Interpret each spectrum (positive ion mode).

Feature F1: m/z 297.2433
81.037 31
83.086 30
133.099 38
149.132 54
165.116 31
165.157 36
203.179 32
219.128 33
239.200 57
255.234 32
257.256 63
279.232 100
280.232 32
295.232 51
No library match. No formula scored well. Mass differences fit H2O to 279.232. Small ions: 149.132 C11H17+, 83.086 C6H11+. It comes off at 3.4 min.

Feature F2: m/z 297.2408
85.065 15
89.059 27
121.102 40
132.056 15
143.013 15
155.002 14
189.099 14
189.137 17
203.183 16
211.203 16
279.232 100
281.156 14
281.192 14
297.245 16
Composition C18H33O3+; not identified further. This scan alone may not settle the call. It comes off at 3.5 min.

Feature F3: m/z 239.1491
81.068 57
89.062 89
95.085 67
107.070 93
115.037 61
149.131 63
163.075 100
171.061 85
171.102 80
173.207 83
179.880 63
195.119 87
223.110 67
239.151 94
Ion formula probably C10H23O6+. This spectrum alone may not be enough to confirm it. It comes off at 3.5 min.

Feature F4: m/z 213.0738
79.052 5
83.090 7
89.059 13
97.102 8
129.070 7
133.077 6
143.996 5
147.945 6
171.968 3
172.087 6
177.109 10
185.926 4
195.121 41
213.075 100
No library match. No formula scored well. Small ions: 129.070 C10H9+, 89.059 C4H9O2+. It comes off at 3.5 min.

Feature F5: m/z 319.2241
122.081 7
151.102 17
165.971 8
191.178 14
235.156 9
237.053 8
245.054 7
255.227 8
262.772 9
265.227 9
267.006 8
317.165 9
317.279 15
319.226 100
Composition C18H32NaO3+; not identified further. Another ion of the same compound would help confirm this. It comes off at 3.6 min.

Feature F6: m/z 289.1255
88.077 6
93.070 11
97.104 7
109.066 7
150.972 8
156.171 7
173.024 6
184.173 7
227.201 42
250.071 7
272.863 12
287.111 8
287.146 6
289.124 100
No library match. No formula scored well. Small ions: 109.066 C7H9O+, 93.070 C7H9+. It comes off at 3.6 min.

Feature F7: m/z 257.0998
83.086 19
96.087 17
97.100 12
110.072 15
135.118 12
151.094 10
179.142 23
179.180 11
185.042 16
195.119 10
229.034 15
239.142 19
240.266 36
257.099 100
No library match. No formula scored well. Small ions: 97.100 C7H13+, 83.086 C6H11+. It comes off at 3.6 min.

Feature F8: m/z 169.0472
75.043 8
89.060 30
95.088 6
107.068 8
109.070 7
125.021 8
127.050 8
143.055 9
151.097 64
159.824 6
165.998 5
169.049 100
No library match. No formula scored well. Small ions: 127.050 C5H7N2O2+, 89.060 C4H9O2+, 75.043 C3H7O2+. It comes off at 3.6 min.

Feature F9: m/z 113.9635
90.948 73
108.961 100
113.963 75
Probably not a sample metabolite as such: iron adduct ion, FeC2H4NO+. This scan alone may not settle the call. It comes off at 3.7 min.

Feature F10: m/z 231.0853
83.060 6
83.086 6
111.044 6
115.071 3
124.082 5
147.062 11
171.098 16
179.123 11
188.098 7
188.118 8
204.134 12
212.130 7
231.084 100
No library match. No formula scored well. Small ions: 83.086 C6H11+, 83.060 C4H7N2+. It comes off at 3.7 min.

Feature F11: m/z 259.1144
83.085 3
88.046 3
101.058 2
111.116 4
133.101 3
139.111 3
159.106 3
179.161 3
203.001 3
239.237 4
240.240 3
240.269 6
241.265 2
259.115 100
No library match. No formula scored well. Small ions: 133.101 C10H13+, 83.085 C6H11+. It comes off at 3.7 min.

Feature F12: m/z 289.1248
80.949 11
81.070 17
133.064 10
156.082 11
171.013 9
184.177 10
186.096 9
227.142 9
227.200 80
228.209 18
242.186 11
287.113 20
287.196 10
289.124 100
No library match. No formula scored well. Small ions: 81.070 C6H9+. It comes off at 3.7 min.

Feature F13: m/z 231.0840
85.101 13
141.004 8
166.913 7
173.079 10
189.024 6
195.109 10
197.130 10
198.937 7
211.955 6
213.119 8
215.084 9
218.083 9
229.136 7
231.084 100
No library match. No formula scored well. It comes off at 3.8 min.

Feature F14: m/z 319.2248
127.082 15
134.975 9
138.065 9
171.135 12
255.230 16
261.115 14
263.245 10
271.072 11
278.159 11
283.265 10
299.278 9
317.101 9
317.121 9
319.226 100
Ion formula probably C18H32NaO3+. Another ion of the same compound would help confirm this. It comes off at 3.8 min.

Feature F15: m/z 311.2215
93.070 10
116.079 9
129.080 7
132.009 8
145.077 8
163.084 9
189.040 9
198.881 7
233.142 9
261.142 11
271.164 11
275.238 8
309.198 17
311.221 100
Ion formula probably C18H31O4+. This scan alone may not settle the call. It comes off at 3.8 min.

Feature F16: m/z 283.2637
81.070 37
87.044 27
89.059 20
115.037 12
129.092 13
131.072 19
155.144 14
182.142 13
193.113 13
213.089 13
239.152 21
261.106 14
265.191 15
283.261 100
Ion formula probably C18H35O2+. It comes off at 3.8 min.

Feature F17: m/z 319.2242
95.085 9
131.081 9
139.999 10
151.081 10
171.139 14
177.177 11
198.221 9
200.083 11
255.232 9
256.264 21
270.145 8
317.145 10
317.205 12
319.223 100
Ion formula probably C18H32NaO3+. Another ion of the same compound would help confirm this. It comes off at 3.9 min.

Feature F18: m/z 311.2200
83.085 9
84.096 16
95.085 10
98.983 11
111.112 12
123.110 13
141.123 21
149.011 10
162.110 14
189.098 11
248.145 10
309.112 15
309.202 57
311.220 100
Ion formula probably C18H31O4+. This scan alone may not settle the call. Some main peaks are unassigned, so the spectrum may be mixed. It comes off at 3.9 min.

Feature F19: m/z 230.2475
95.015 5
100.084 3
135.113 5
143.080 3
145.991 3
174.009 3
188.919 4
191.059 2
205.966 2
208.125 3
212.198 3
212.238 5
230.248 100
Ion formula probably C14H32NO+. It comes off at 3.9 min.

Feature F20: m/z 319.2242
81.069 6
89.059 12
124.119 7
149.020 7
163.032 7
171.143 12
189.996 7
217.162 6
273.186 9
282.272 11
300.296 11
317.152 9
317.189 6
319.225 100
Ion formula probably C18H32NaO3+. Another ion of the same compound would help confirm this. It comes off at 3.9 min.

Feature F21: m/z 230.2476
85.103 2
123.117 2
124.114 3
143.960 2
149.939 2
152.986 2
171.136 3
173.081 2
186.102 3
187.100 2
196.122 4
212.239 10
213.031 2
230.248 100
Ion formula probably C14H32NO+. It comes off at 3.9 min.

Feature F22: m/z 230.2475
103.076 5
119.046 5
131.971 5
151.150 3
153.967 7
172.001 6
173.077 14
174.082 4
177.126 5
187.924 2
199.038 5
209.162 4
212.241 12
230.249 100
Ion formula probably C14H32NO+. It comes off at 3.9 min.

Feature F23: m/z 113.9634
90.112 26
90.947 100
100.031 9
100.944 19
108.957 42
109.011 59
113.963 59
Reads as inorganic or metal-containing ion. It comes off at 4.0 min.

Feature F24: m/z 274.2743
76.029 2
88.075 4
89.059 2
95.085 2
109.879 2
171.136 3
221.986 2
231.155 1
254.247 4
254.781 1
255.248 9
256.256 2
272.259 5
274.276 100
Ion formula probably C16H36NO2+. It comes off at 4.0 min.

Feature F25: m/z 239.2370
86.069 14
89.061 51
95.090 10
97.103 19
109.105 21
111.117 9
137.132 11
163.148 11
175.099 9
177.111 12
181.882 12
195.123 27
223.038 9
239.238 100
Ion formula probably C16H31O+. Some main peaks are unassigned, so the spectrum may be mixed. It comes off at 4.0 min.

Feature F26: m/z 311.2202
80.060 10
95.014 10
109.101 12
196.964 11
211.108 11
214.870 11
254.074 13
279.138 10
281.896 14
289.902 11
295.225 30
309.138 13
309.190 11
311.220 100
Ion formula probably C18H31O4+. This scan alone may not settle the call. It comes off at 4.0 min.

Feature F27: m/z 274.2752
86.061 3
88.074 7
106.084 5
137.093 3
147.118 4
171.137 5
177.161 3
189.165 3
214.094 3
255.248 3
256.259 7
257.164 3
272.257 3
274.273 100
Composition C16H36NO2+; not identified further. This scan alone may not settle the call. It comes off at 4.0 min.

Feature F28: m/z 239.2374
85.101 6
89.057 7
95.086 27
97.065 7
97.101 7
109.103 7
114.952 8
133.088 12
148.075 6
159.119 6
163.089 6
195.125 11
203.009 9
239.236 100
Likely formula C16H30O ([M+H]+, ion C16H31O+). It comes off at 4.0 min.

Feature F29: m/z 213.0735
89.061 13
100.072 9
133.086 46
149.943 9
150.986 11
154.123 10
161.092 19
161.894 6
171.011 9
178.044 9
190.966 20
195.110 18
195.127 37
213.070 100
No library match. No formula scored well. Small ions: 133.086 C6H13O3+. It comes off at 4.0 min.

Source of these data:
Acquired on: maXis
This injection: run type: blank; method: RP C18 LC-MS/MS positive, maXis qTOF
Study: AMG 500 antibiotics 09222016
